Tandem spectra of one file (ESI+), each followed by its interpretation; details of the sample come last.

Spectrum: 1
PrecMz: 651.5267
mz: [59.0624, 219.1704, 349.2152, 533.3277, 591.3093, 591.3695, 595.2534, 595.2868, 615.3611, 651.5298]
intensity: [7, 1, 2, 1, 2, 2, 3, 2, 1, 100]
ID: Ion formula probably C38H71N2O6+. This ion alone may not settle the call. Eluted at 1.9 min.

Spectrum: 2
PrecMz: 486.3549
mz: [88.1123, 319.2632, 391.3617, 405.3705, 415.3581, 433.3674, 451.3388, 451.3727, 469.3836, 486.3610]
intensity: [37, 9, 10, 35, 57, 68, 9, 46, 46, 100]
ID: Low-mass fragments fit 88.1123 C5H14N+. No formula scored well. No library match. Eluted at 1.2 min.

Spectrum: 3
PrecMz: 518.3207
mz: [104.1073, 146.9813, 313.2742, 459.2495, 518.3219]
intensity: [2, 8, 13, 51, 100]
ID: A weak lead: LPC 16:0, C24H50NO7P, [M+Na]+. Confidence 0.63. Eluted at 1.5 min.
Peaks:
  518.3219 = precursor
  459.2495 = C21H41NaO7P+ loss of C3H9N
  313.2742 = C19H37O3+
  146.9813 = C2H5NaO4P+
  104.1073 = C5H14NO+

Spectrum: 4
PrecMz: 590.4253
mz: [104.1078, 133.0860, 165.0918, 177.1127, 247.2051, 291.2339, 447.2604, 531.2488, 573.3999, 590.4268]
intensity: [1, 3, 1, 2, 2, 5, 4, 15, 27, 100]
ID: [M+NH4]+ of C31H56O9; a weak lead is CCCCCCCCCc1ccc(OCCOCCOCCOCCOCCOCCOCCOCCO)cc1 or something close to it. Confidence 0.52. Eluted at 1.3 min.
Structure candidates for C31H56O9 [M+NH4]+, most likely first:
  CCCCCCCCCc1ccc(OCCOCCOCCOCCOCCOCCOCCOCCO)cc1 (43%)
  CCCCCCC(C)(C)c1ccc(OCCOCCOCCOCCOCCOCCOCCOCCO)cc1 (11%)
  CCCCC(CCCC)c1ccc(OCCOCCOCCOCCOCCOCCOCCOCCO)cc1 (4%)
  CCC(C)CCC(CC)c1ccc(OCCOCCOCCOCCOCCOCCOCCOCCO)cc1 (4%)
  none of these (38%)
Peaks:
  590.4268 = precursor
  573.3999 = C31H57O9+ loss of NH3
  447.2604 = C22H39O9+ loss of C9H21N
  247.2051 = C17H27O+
  165.0918 = C10H13O2+

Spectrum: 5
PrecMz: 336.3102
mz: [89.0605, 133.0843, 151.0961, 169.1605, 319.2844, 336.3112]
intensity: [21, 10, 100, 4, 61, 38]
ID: Likely Triethylene Glycol Monododecyl Ether, CCCCCCCCCCCCOCCOCCOCCO or a close isomer (C18H38O4, [M+NH4]+). Confidence 0.70. Eluted at 1.8 min.
Structure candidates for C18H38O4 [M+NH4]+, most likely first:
  Triethylene Glycol Monododecyl Ether, CCCCCCCCCCCCOCCOCCOCCO (70%)
  2-[2-[2-(10-methylundecoxy)ethoxy]ethoxy]ethanol, CC(C)CCCCCCCCCOCCOCCOCCO (6%)
  2-[2-[2-(3-methylundecoxy)ethoxy]ethoxy]ethanol, CCCCCCCCC(C)CCOCCOCCOCCO (5%)
  2-[2-[2-(9-methylundecoxy)ethoxy]ethoxy]ethanol, CCC(C)CCCCCCCCOCCOCCOCCO (4%)
  2-[2-[2-(5-methylundecoxy)ethoxy]ethoxy]ethanol, CCCCCCC(C)CCCCOCCOCCOCCO (3%)
  none of these (12%)
Peaks:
  336.3112 = precursor
  319.2844 = C18H39O4+ loss of NH3
  151.0961 = C6H15O4+ loss of C12H27N

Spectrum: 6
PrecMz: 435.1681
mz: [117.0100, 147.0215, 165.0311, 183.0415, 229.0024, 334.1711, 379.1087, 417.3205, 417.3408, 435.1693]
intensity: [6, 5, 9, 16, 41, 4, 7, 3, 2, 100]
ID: Likely formula C19H32O7P2 ([M+H]+, ion C19H33O7P2+). Confidence 0.80. Eluted at 1.9 min.
Structure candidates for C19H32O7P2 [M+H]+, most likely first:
  CC(C)(C)c1ccc(OP2OCC(CO)(COP(O)O)CO2)c(C(C)(C)C)c1 (in silico) (18%)
  none of these (82%)
Peaks:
  435.1693 = precursor
  379.1087 = C15H25O7P2+ loss of C4H8
  229.0024 = C5H11O6P2+
  165.0311 = C5H10O4P+
  147.0215 = C5H8O3P+

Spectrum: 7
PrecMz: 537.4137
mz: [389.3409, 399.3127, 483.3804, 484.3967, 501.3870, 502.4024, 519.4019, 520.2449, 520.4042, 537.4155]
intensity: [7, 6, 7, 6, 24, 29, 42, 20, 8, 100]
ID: Likely formula C32H56O6 ([M+H]+, ion C32H57O6+). Eluted at 1.2 min.

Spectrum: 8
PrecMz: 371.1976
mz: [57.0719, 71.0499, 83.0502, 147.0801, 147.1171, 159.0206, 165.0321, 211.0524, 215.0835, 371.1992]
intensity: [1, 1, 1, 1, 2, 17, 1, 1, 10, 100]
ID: Likely metal adduct ion. Confidence 0.51. Eluted at 1.3 min.

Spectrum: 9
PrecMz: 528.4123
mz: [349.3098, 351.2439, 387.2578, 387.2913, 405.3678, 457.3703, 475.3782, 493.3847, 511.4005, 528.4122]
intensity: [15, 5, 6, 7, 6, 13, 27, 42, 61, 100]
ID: Ion formula probably C26H58NO9+. This scan alone may not settle the call. Eluted at 1.2 min.

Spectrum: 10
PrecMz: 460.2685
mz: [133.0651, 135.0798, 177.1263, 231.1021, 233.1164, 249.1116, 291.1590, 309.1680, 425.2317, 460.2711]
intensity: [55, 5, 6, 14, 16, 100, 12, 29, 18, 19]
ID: Likely formula C26H34O6 ([M+NH4]+, ion C26H38NO6+). Confidence 0.82. Eluted at 1.3 min.
Peaks:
  460.2711 = precursor
  425.2317 = C26H33O5+ loss of H2O + NH3
  309.1680 = C17H25O5+ loss of C9H13NO
  291.1590 = C17H23O4+ loss of C9H15NO2
  249.1116 = C14H17O4+
  233.1164 = C14H17O3+
  231.1021 = C14H15O3+
  177.1263 = C12H17O+
  135.0798 = C9H11O+
  133.0651 = C9H9O+

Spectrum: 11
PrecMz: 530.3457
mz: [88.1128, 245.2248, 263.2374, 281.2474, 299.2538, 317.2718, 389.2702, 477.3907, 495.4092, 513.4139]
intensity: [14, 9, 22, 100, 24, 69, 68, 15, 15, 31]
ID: Low-mass fragments fit 88.1128 C5H14N+. Formula candidates: C31H48NO6+, score 0.36. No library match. Eluted at 1.3 min.

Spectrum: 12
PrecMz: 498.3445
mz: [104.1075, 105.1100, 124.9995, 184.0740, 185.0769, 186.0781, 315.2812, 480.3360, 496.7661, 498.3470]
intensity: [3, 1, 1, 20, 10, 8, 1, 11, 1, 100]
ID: Ion formula probably C24H51NO7P+. The selected precursor is its M+2 isotope peak. Eluted at 1.5 min.

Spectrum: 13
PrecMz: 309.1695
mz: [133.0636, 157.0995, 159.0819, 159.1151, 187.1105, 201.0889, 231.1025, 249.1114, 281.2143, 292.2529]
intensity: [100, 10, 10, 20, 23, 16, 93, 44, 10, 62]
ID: Ion formula probably C17H25O5+. This scan alone may not settle the call. Eluted at 1.3 min.

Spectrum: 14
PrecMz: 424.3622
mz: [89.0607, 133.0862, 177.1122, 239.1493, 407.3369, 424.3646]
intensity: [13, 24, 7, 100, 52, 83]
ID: Likely Laureth-5, CCCCCCCCCCCCOCCOCCOCCOCCOCCO or a close isomer (C22H46O6, [M+NH4]+). Confidence 0.78. Eluted at 1.7 min.
Structure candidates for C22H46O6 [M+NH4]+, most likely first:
  Laureth-5, CCCCCCCCCCCCOCCOCCOCCOCCOCCO (78%)
  CCCCCCCCCCC(C)OCCOCCOCCOCCOCCO (4%)
  none of these (18%)
Peaks:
  424.3646 = precursor
  407.3369 = C22H47O6+ loss of NH3
  239.1493 = C10H23O6+ loss of C12H27N

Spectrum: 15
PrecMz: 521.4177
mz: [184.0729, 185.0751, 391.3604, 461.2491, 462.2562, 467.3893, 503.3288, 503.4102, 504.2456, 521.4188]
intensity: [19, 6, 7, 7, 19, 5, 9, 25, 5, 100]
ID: No formula scored well. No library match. Eluted at 1.6 min.

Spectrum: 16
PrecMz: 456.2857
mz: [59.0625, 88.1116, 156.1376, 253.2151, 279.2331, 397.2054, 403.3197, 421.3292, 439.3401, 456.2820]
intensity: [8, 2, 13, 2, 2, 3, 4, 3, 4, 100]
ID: Low-mass fragments fit 88.1116 C5H14N+. No formula scored well. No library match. Eluted at 1.2 min.

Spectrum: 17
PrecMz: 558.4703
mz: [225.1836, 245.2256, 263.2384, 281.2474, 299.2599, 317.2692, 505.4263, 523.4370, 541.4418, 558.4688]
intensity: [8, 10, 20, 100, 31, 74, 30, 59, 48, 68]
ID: Ion formula probably C32H64NO6+. Confidence 0.89. Eluted at 1.9 min.
Peaks:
  558.4688 = precursor
  523.4370 = C32H59O5+ loss of H2O + NH3
  505.4263 = C32H57O4+ loss of 2 H2O + NH3
  317.2692 = C18H37O4+
  299.2599 = C21H33N+•
  281.2474 = C18H33O2+
  245.2256 = C18H29+
  225.1836 = C14H25O2+

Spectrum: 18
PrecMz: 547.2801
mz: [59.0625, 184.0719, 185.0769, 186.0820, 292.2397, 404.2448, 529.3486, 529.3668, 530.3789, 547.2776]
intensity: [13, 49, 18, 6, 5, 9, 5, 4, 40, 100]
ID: No formula scored well. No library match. Eluted at 1.4 min.

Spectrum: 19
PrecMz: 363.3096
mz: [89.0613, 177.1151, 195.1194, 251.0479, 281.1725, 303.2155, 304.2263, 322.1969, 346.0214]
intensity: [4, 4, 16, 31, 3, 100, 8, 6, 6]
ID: Composition C20H43O5+; not identified further. This scan alone may not settle the call. Much of the strong signal is not assigned to this ion. Eluted at 1.8 min.

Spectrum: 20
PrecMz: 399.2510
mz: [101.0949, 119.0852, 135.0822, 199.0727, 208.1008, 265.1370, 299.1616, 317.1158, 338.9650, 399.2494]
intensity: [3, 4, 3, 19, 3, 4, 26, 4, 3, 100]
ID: Likely Tri(butoxyethyl)phosphate, CCCCOCCOP(=O)(OCCOCCCC)OCCOCCCC (C18H39O7P, [M+H]+). Confidence 0.82. Eluted at 1.2 min.
Structure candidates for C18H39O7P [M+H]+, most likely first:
  Tri(butoxyethyl)phosphate, CCCCOCCOP(=O)(OCCOCCCC)OCCOCCCC (82%)
  none of these (18%)
Peaks:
  399.2494 = precursor
  299.1616 = C12H28O6P+ from *OP(=O)(OCCOCCCC)OCCOCCCC
  199.0727 = C6H16O5P+
  119.0852 = C9H11+

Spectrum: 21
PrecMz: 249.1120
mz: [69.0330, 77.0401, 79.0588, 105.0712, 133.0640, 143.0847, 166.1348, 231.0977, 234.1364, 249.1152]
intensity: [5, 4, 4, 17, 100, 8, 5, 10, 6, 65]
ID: Formula candidates: C14H17O4+, score 0.86. The first would be C14H16O4 as [M+H]+. Assuming C14H17O4+: fragments: 143.0847 C11H11+, 133.0640 C9H9O+, 69.0330 C4H5O+. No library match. Eluted at 1.2 min.

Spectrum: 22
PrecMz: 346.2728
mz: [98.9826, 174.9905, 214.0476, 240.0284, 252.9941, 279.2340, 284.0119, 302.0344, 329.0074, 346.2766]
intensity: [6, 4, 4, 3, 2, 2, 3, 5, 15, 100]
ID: No formula scored well. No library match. Eluted at 1.7 min.

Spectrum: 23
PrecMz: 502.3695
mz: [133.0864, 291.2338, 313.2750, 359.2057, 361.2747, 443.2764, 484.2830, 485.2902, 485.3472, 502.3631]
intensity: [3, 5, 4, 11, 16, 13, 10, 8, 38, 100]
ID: Low-mass fragments fit 133.0864 C6H13O3+. No formula scored well. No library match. Eluted at 1.5 min.

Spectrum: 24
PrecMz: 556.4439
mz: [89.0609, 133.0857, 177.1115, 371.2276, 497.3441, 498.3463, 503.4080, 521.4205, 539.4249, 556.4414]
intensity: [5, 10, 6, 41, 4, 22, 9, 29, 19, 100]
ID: [M+NH4]+ of C28H58O9; a weak lead is Octaethylene glycol monododecyl ether, CCCCCCCCCCCCOCCOCCOCCOCCOCCOCCOCCOCCO or something close to it. Eluted at 1.6 min.

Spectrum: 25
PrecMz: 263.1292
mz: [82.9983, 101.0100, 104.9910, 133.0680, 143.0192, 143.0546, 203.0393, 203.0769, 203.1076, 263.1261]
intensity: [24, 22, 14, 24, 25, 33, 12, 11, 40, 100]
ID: Ion formula probably C15H19O4+. This spectrum alone may not be enough to confirm it. Eluted at 1.2 min.

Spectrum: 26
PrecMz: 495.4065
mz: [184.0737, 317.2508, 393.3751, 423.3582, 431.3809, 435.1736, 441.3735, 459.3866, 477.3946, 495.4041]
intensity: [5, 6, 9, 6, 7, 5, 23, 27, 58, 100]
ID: Ion formula probably C30H55O5+. This scan alone may not settle the call. Confidence 0.77. Eluted at 1.8 min.
Peaks:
  495.4041 = precursor
  477.3946 = C30H53O4+ loss of H2O
  441.3735 = C30H49O2+ loss of 3 H2O

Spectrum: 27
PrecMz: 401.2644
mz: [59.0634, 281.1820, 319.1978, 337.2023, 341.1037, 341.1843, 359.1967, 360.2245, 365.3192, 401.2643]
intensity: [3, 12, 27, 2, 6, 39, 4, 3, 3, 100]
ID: Ion formula probably C20H42KO5+. This ion alone may not settle the call. Eluted at 1.8 min.

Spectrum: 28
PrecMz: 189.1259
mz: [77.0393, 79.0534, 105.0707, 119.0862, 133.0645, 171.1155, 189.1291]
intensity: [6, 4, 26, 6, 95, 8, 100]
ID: Precursor loses C4H8 to 133.0645. Low-mass fragments fit 119.0862 C9H11+. No formula scored well. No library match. Eluted at 1.5 min.

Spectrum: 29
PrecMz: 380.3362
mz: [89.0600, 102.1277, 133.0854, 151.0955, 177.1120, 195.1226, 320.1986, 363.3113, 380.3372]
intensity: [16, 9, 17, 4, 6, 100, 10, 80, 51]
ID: Likely 3,6,9,12-Tetraoxatetracosan-1-ol, CCCCCCCCCCCCOCCOCCOCCOCCO or a close isomer (C20H42O5, [M+NH4]+). Confidence 0.79. Eluted at 1.8 min.
Structure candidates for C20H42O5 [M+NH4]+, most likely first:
  3,6,9,12-Tetraoxatetracosan-1-ol, CCCCCCCCCCCCOCCOCCOCCOCCO (79%)
  2-[2-[2-[2-(3-methylundecoxy)ethoxy]ethoxy]ethoxy]ethanol, CCCCCCCCC(C)CCOCCOCCOCCOCCO (4%)
  none of these (17%)
Peaks:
  380.3372 = precursor
  363.3113 = C20H43O5+ loss of NH3
  195.1226 = C8H19O5+ loss of C12H27N

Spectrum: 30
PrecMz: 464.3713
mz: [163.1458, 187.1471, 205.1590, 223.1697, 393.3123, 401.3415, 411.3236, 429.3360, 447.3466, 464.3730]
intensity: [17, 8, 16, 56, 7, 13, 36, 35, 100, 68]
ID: Likely formula C28H46O4 ([M+NH4]+, ion C28H50NO4+). Confidence 0.77. Eluted at 1.9 min.
Peaks:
  464.3730 = precursor
  447.3466 = C28H47O4+ loss of NH3
  429.3360 = C28H45O3+ loss of H2O + NH3
  411.3236 = C28H43O2+ loss of 2 H2O + NH3
  401.3415 = C27H45O2+ loss of CH5NO2
  223.1697 = C14H23O2+
  205.1590 = C14H21O+
  187.1471 = C14H19+

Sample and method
Organism or sample type: Homo sapiens
Clinical group: Normoglycemic
Material: plasma
Method: reversed-phase LC-MS QTOF positive mode
Neuropathy: no neuropathy
Data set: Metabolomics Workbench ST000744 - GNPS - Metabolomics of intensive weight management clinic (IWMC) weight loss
Keywords: Metabolomics Workbench, ST000744, MS analysis
MassIVE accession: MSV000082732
